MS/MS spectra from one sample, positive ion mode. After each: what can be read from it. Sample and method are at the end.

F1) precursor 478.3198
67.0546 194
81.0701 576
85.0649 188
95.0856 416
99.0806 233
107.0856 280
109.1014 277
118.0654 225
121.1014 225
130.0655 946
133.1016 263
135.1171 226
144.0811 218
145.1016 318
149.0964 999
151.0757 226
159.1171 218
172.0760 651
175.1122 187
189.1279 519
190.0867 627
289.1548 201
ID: Tentative formulas, best first: C24H48NO6S+ 0.60. Under C24H48NO6S+: fragment formulas: 190.0867 C11H12NO2+, 189.1279 C13H17O+, 175.1122 C12H15O+, 172.0760 C11H10NO+, 159.1171 C12H15+, 151.0757 C9H11O2+, 149.0964 C10H13O+, 145.1016 C11H13+, 144.0811 C10H10N+, 135.1171 C10H15+, 133.1016 C10H13+, 130.0655 C9H8N+, 121.1014 C9H13+, 118.0654 C8H8N+, 109.1014 C8H13+, 107.0856 C8H11+, 99.0806 C6H11O+, 95.0856 C7H11+, 85.0649 C5H9O+, 81.0701 C6H9+, 67.0546 C5H7+. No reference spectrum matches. It comes off at 242 s.

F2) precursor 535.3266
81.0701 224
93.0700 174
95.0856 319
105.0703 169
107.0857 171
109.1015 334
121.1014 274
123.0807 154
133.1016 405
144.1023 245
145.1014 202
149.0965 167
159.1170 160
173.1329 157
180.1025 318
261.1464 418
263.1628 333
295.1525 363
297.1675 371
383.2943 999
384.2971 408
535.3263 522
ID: Ion formula probably C30H47O8+. (p = 0.61). It comes off at 242 s.
Peaks:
  81.0701: C6H9+
  93.0700: C7H9+
  95.0856: C7H11+
  105.0703: C8H9+
  107.0857: C8H11+
  109.1015: C8H13+
  121.1014: C9H13+
  123.0807: C8H11O+
  133.1016: C10H13+
  145.1014: C11H13+
  149.0965: C10H13O+
  159.1170: C12H15+
  173.1329: C13H17+
  383.2943: C26H39O2+
  535.3263: precursor

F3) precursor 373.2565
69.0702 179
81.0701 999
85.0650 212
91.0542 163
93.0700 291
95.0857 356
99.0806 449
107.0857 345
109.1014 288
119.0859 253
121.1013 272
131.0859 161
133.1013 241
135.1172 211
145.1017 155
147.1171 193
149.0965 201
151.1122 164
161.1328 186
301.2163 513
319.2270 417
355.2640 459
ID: By mass alone: 161.1328 C12H17+, 151.1122 C10H15O+, 149.0965 C10H13O+, 147.1171 C11H15+, 145.1017 C11H13+, 135.1172 C10H15+, 133.1013 C10H13+, 131.0859 C10H11+, 121.1013 C9H13+, 119.0859 C9H11+, 109.1014 C8H13+, 107.0857 C8H11+, 99.0806 C6H11O+, 95.0857 C7H11+, 93.0700 C7H9+, 91.0542 C7H7+, 85.0650 C5H9O+, 81.0701 C6H9+, 69.0702 C5H9+. Possible markers: 91.0542 (benzyl or tropylium). Formula: undetermined. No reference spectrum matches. It comes off at 244 s.

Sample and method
Source: Homo sapiens
MS platform: Q Exactive
Preparation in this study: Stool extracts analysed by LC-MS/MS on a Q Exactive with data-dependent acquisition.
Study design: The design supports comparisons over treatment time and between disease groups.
Sample metadata: time: week 2; clinical group: ulcerative colitis; material: feces
Title: Untargeted Metabolomics Samples UCSD
